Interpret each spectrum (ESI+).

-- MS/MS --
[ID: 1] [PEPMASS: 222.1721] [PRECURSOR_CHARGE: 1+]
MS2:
• mz[59.061]=17 <C2H7N2+ (loss of C9H13N3)>
• mz[70.066]=14 <C4H8N+ (loss of C7H12N4)>
• mz[85.076]=16 <C4H9N2+ (loss of C7H11N3)>
• mz[91.888]=11
• mz[97.076]=19 <C5H9N2+ (loss of C6H11N3)>
• mz[110.072]=23 <C5H8N3+ (loss of C6H12N2)>
• mz[111.092]=24 <C6H11N2+ (loss of C5H9N3)>
• mz[112.087]=46 <C5H10N3+ (loss of C6H10N2)>
• mz[113.964]=71
• mz[122.072]=16 <C6H8N3+ (loss of C5H12N2)>
• mz[136.087]=15 <C7H10N3+ (loss of C4H10N2)>
• mz[137.083]=21 <C6H9N4+ (loss of C5H11N)>
• mz[138.103]=25 <C7H12N3+ (loss of C4H8N2)>
• mz[140.119]=15 <C7H14N3+ (loss of C4H6N2)>
• mz[141.959]=100
• mz[152.093]=15 <C6H10N5+ (loss of C5H10)>
• mz[155.975]=12
• mz[159.969]=24
• mz[163.098]=12 <C8H11N4+ (loss of C3H9N)>
• mz[164.119]=16 <C9H14N3+ (loss of C2H6N2)>
• mz[165.114]=12 <C8H13N4+ (loss of C3H7N)>
• mz[177.114]=14
• mz[177.957]=13
• mz[178.109]=11 <C8H12N5+ (loss of C3H8)>
• mz[179.130]=15 <C9H15N4+ (loss of C2H5N)>
• mz[200.973]=14
• mz[205.145]=11 <C11H17N4+ (loss of NH3)>
• mz[222.171]=11 <C11H20N5+ (precursor)>
ID: Ion formula probably C11H20N5+. The call may need more than this one scan. Confidence 0.81. tR 7.5 min.

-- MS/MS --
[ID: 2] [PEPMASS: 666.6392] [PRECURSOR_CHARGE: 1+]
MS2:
• mz[57.070]=9 <C4H9+>
• mz[71.086]=6 <C5H11+>
• mz[157.015]=9
• mz[173.010]=13
• mz[176.040]=4
• mz[226.951]=5
• mz[233.156]=5
• mz[311.295]=100 <C20H39O2+>
• mz[312.299]=20
• mz[393.302]=8
• mz[591.025]=5
• mz[607.270]=5
ID: Ion formula probably C42H84NO4+. Confidence 0.73. tR 8.1 min.
Candidates for C42H84NO4 [M]+, with the chance of each: dimethylbis[2-(octadecanoyloxy)ethyl]azanium, CCCCCCCCCCCCCCCCCC(=O)OCC[N+](C)(C)CCOC(=O)CCCCCCCCCCCCCCCCC: 17% | none of these: 83%

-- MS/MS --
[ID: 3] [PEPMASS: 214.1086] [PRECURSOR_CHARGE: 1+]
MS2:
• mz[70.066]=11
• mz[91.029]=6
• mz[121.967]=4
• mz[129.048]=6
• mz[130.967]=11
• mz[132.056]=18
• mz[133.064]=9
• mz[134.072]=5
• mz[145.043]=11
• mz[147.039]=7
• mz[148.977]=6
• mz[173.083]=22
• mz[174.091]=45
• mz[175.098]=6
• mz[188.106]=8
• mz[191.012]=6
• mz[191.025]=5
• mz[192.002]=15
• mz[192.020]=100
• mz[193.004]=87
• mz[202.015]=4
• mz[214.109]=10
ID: Ion formula C11H12N5+; adduct and structure open. This scan alone may not settle the call. Some main peaks are unassigned, so the spectrum may be mixed. tR 8.3 min.

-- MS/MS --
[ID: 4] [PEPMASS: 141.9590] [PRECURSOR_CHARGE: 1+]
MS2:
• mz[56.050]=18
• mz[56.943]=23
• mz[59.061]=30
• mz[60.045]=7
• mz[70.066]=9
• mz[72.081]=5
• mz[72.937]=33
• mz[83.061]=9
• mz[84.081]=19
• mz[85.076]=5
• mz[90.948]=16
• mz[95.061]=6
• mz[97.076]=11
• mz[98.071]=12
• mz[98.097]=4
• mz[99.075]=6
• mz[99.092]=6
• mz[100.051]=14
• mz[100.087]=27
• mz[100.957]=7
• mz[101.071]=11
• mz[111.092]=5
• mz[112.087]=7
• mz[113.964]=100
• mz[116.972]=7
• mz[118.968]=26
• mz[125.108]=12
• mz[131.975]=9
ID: Probably not a sample metabolite as such: iron adduct ion, FeC3H4NO2+. Confidence 0.97. tR 8.2 min.

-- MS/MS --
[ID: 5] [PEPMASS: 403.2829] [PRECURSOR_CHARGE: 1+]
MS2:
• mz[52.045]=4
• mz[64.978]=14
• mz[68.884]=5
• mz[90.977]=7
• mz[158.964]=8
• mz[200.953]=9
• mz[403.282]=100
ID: Ion formula probably C23H40NaO4+. This ion alone may not settle the call. tR 5.5 min.

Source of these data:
Acquired on: Q Exactive
Sample: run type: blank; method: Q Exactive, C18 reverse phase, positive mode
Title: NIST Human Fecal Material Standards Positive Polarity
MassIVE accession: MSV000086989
